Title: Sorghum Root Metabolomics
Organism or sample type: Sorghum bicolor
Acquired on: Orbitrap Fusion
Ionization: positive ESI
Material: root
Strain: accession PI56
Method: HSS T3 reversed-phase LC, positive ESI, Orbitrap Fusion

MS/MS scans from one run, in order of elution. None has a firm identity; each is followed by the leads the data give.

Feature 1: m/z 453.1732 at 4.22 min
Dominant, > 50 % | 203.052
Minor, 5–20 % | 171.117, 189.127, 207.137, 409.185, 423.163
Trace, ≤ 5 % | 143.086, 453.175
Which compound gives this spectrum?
Likely formula C20H30O10 ([M+Na]+, ion C20H30NaO10+). (p = 0.71).
Assigned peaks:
171.117 = C13H15+
189.127 = C13H17O+
203.052 = C6H12NaO6+
207.137 = C13H19O2+
453.175 = C20H30NaO10+ (precursor)

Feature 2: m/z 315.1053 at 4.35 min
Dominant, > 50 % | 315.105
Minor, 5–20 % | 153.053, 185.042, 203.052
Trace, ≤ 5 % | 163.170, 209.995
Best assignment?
Likely formula C12H20O8 ([M+Na]+, ion C12H20NaO8+). (p = 0.78).
Structure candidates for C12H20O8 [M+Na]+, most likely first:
CC1(C)COC(=O)C1OC1OC(CO)C(O)C(O)C1O: 0.08
CC(=O)CCCC(=O)OC1OC(CO)C(O)C(O)C1O (in silico): 0.05
C=C(CCC(=O)O)COC1OC(CO)C(O)C(O)C1O: 0.05
none of these: 0.82
Assigned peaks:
185.042 = C6H10NaO5+ (loss of C6H10O3)
203.052 = C6H12NaO6+ (loss of C6H8O2)
315.105 = C12H20NaO8+ (precursor)

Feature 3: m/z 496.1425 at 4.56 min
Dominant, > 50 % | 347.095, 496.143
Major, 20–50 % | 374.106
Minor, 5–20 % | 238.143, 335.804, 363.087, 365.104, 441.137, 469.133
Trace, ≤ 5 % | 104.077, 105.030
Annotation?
Composition C20H27NNaO12+; not identified further.

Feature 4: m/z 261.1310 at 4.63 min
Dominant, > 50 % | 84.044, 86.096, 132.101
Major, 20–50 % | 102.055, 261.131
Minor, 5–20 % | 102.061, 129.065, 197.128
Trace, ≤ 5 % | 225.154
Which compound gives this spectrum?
Fragments with one fitting formula: 132.101 C6H14NO2+, 129.065 C5H9N2O2+, 102.055 C4H8NO2+, 86.096 C5H12N+, 84.044 C4H6NO+. Often a marker: 86.096 (leucine or isoleucine immonium), 84.044 (glutamate or glutamine fragment); isomers are possible. No confident formula. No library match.

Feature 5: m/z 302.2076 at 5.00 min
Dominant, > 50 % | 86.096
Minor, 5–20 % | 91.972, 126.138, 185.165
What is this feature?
Likely formula C14H27N3O4 ([M+H]+, ion C14H28N3O4+). (p = 0.88).
Structure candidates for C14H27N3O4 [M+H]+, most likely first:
CC(C)CC(N)C(=O)NCC(=O)NC(CC(C)C)C(=O)O: 0.12
Val-Ile-Ala, CCC(C)C(NC(=O)C(N)C(C)C)C(=O)NC(C)C(=O)O: 0.04
Leu-Ile-Gly, CCC(C)C(NC(=O)C(N)CC(C)C)C(=O)NCC(=O)O: 0.04
Ile-Leu-Gly, CCC(C)C(N)C(=O)NC(CC(C)C)C(=O)NCC(=O)O: 0.04
none of these: 0.76
Assigned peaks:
86.096 = C5H12N+
185.165 = C10H21N2O+ (loss of C4H7NO3)

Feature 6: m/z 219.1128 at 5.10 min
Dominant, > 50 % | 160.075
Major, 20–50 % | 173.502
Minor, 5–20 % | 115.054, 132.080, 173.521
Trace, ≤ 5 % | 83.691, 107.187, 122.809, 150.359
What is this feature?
[M+H]+ of C12H14N2O2; a weak lead is N-Acetylserotonin, CC(=O)NCCc1c[nH]c2ccc(O)cc12 or something close to it. Class: Indoles and derivatives. (p = 0.60).
Structure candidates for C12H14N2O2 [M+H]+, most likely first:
N-Acetylserotonin, CC(=O)NCCc1c[nH]c2ccc(O)cc12: 0.12
none of these: 0.88
Assigned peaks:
115.054 = C9H7+ (loss of C3H8N2O2)
132.080 = C9H10N+ (loss of C3H5NO2)
160.075 = C10H10NO+ (loss of C2H5NO)

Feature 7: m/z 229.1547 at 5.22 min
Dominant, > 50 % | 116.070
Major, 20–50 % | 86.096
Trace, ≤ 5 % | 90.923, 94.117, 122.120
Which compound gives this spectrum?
[M+H]+ of C11H20N2O3; a weak lead is H-Ile-Pro-OH, CCC(C)C(N)C(=O)N1CCCC1C(=O)O or something close to it. Class: Carboxylic acids and derivatives. (p = 0.50).
Structure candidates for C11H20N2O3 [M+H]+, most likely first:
H-Ile-Pro-OH, CCC(C)C(N)C(=O)N1CCCC1C(=O)O: 0.27
Leucylproline, CC(C)CC(N)C(=O)N1CCCC1C(=O)O: 0.11
none of these: 0.62
Assigned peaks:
86.096 = C5H12N+ (loss of C6H9NO3)
116.070 = C5H10NO2+ (loss of C6H11NO)

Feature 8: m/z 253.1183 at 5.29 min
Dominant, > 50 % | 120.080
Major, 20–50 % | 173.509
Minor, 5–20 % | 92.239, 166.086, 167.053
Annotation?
Likely formula C12H16N2O4 ([M+H]+, ion C12H17N2O4+). (p = 0.88).
Structure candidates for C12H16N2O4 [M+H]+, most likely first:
Ser-phe, NC(CO)C(=O)NC(Cc1ccccc1)C(=O)O: 0.30
H-Phe-Ser-OH, NC(Cc1ccccc1)C(=O)NC(CO)C(=O)O: 0.11
none of these: 0.59
Assigned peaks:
120.080 = C8H10N+ (loss of C4H7NO4)
166.086 = C9H12NO2+ (loss of C3H5NO2)

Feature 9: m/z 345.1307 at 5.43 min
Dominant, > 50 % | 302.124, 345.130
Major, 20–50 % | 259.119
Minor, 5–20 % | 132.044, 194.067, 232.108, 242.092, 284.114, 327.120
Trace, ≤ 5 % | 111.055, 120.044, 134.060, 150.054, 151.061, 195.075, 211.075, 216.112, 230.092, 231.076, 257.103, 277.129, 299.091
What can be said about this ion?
Likely calcium adduct ion: CaC11H26N2O6Na+. (p = 0.56)

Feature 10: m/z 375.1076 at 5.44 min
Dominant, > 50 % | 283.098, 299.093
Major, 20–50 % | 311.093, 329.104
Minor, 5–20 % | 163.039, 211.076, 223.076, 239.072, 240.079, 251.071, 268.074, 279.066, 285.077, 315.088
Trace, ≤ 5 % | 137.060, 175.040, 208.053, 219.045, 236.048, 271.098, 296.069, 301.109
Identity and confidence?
Composition C19H19O8+; not identified further. This ion alone may not settle the call.

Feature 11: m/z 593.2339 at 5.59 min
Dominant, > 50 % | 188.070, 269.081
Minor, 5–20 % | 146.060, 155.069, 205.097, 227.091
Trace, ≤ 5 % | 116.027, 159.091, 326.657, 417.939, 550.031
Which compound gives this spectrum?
Fragments with one fitting formula: 155.069 C8H11O3+. Tentative formulas, best first: C28H37N2O12+ (score 0.41, explains 73%). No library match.

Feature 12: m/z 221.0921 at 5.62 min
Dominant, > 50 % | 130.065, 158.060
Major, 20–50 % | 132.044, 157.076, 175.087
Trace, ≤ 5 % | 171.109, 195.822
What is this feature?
[M+H]+ of C11H12N2O3; best candidate, uncertain: Oxindolylalanine, NC(CC1C(=O)Nc2ccccc21)C(=O)O. (p = 0.56).
Structure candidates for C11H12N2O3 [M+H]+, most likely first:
Oxindolylalanine, NC(CC1C(=O)Nc2ccccc21)C(=O)O: 0.56
O=C(O)C1CC2c3ccccc3NOC2N1: 0.06
O=C(O)C1CC2(O)c3ccccc3NC2N1: 0.05
none of these: 0.33
Assigned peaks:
130.065 = C9H8N+ (loss of C2H5NO3)
132.044 = C8H6NO+ (loss of C3H7NO2)
157.076 = C10H9N2+ (loss of CH2O2 + H2O)
158.060 = C10H8NO+ (loss of CH5NO2)
175.087 = C10H11N2O+ (loss of CH2O2)

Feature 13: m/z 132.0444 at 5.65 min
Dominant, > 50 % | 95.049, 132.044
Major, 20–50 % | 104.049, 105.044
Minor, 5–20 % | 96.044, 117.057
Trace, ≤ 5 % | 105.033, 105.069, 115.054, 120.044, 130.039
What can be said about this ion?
Tentative composition C8H6NO+. Possibly formed in the source.

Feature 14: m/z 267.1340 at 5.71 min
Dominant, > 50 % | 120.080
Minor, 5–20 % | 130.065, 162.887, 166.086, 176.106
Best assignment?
Likely formula C13H18N2O4 ([M+H]+, ion C13H19N2O4+). (p = 0.87).
Structure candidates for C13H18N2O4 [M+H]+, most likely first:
NCC(O)CC(=O)NC(Cc1ccccc1)C(=O)O (in silico): 0.09
2-(2-hydroxypropylcarbamoylamino)-3-phenylpropanoic acid, CC(O)CNC(=O)NC(Cc1ccccc1)C(=O)O: 0.07
H-Thr-Phe-OH, CC(O)C(N)C(=O)NC(Cc1ccccc1)C(=O)O: 0.06
none of these: 0.78
Assigned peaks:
120.080 = C8H10N+ (loss of C5H9NO4)
130.065 = C9H8N+ (loss of C4H11NO4)
166.086 = C9H12NO2+ (loss of C4H7NO2)
176.106 = C11H14NO+ (loss of C2H5NO3)

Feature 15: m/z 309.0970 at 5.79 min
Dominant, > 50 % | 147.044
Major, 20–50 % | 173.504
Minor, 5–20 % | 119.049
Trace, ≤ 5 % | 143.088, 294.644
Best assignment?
[M+H-H2O]+ of C15H18O8; a weak lead is O=C(C=Cc1ccc(O)cc1)OC1C(O)OC(CO)C(O)C1O or something close to it. (p = 0.51).
Assigned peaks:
119.049 = C8H7O+ (loss of C7H10O6)
147.044 = C9H7O2+ (loss of C6H10O5)

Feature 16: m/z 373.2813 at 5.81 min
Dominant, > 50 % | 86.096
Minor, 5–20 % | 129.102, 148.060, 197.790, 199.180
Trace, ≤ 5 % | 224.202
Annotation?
Likely isoleucylisoleucyllysine, CCC(C)C(N)C(=O)NC(C(=O)NC(CCCCN)C(=O)O)C(C)CC or a close isomer (C18H36N4O4, [M+H]+). Class: Polypeptides. (p = 0.83).
Assigned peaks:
86.096 = C5H12N+
129.102 = C6H13N2O+
148.060 = C5H10NO4+
199.180 = C11H23N2O+ (loss of C7H14N2O3)

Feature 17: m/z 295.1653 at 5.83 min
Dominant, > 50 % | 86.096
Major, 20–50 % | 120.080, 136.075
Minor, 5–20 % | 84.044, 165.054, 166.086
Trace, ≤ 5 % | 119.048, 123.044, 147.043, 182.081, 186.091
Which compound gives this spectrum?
[M+H]+ of C15H22N2O4; a weak lead is H-Leu-Tyr-OH, CC(C)CC(N)C(=O)NC(Cc1ccc(O)cc1)C(=O)O or something close to it. Class: Carboxylic acids and derivatives. (p = 0.56).
Structure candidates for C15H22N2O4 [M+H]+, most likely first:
H-Leu-Tyr-OH, CC(C)CC(N)C(=O)NC(Cc1ccc(O)cc1)C(=O)O: 0.56
Ile-Tyr, CCC(C)C(N)C(=O)NC(Cc1ccc(O)cc1)C(=O)O: 0.09
none of these: 0.35
Assigned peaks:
84.044 = C4H6NO+
86.096 = C5H12N+
120.080 = C8H10N+ (loss of C7H13NO4)
136.075 = C8H10NO+ (loss of C7H13NO3)
165.054 = C9H9O3+ (loss of C6H14N2O)
166.086 = C9H12NO2+ (loss of C6H11NO2)
182.081 = C9H12NO3+ (loss of C6H11NO)

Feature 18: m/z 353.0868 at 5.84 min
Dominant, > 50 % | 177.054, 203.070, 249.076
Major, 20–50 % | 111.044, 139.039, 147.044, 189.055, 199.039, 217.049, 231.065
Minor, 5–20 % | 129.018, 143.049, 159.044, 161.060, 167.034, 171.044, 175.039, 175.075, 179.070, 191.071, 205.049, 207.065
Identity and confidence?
Likely formula C16H16O9 ([M+H]+, ion C16H17O9+). (p = 0.87).
Assigned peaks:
111.044 = C6H7O2+
129.018 = C5H5O4+
139.039 = C7H7O3+
143.049 = C10H7O+
147.044 = C9H7O2+
159.044 = C10H7O2+ (loss of C6H10O7)
161.060 = C10H9O2+ (loss of C6H8O7)
167.034 = C8H7O4+ (loss of C8H10O5)
171.044 = C11H7O2+ (loss of C5H10O7)
175.039 = C10H7O3+ (loss of C6H10O6)
175.075 = C11H11O2+ (loss of C5H6O7)
177.054 = C10H9O3+ (loss of C6H8O6)
179.070 = C10H11O3+ (loss of C6H6O6)
189.055 = C11H9O3+ (loss of C5H8O6)
191.071 = C11H11O3+ (loss of C5H6O6)
199.039 = C12H7O3+ (loss of C4H10O6)
203.070 = C12H11O3+ (loss of C4H6O6)
205.049 = C11H9O4+ (loss of C5H8O5)
207.065 = C11H11O4+ (loss of C5H6O5)
217.049 = C12H9O4+ (loss of C4H8O5)
231.065 = C13H11O4+ (loss of C3H6O5)
249.076 = C13H13O5+ (loss of C3H4O4)

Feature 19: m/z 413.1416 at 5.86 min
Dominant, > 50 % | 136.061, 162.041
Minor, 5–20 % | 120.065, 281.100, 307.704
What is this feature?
Likely N6-Threonylcarbamoyladenosine, CC(O)C(NC(=O)Nc1ncnc2c1ncn2C1OC(CO)C(O)C1O)C(=O)O (C15H20N6O8, [M+H]+). Class: Purine nucleosides. (p = 0.76).
Structure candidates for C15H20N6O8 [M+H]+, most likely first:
N6-Threonylcarbamoyladenosine, CC(O)C(NC(=O)Nc1ncnc2c1ncn2C1OC(CO)C(O)C1O)C(=O)O: 0.76
none of these: 0.24
Assigned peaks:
120.065 = C4H10NO3+
136.061 = C5H6N5+ protonated adenine
162.041 = C6H4N5O+
281.100 = C12H15N3O5+•

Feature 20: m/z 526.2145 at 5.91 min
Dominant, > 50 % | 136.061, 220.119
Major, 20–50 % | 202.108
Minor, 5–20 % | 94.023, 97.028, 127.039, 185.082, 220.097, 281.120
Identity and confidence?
Tentative composition C22H32N5O10+. (p = 0.76).
Assigned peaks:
97.028 = C5H5O2+
127.039 = C6H7O3+
136.061 = C5H6N5+
185.082 = C10H9N4+
202.108 = C10H12N5+
220.097 = C12H14NO3+
220.119 = C10H14N5O+

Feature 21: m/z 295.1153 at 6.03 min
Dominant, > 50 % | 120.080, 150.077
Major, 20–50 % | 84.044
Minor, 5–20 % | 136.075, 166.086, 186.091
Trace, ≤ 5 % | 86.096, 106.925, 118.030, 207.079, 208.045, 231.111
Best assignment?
Fragments with one fitting formula: 150.077 C6H8N5+, 136.075 C8H10NO+, 120.080 C8H10N+, 84.044 C4H6NO+. Often a marker: 120.080 (phenylalanine immonium), 84.044 (glutamate or glutamine fragment); isomers are possible. Tentative formulas, best first: C11H15N6O4+ (score 0.21, explains 68%). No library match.

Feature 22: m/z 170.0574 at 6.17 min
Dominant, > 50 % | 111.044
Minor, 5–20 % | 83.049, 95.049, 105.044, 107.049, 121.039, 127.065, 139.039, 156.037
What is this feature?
Fragments with one fitting formula: 139.039 C7H7O3+, 111.044 C6H7O2+, 107.049 C7H7O+, 105.044 C6H5N2+, 95.049 C6H7O+. Tentative formulas, best first: C4H13NO4P+ (score 0.21, explains 59%). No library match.
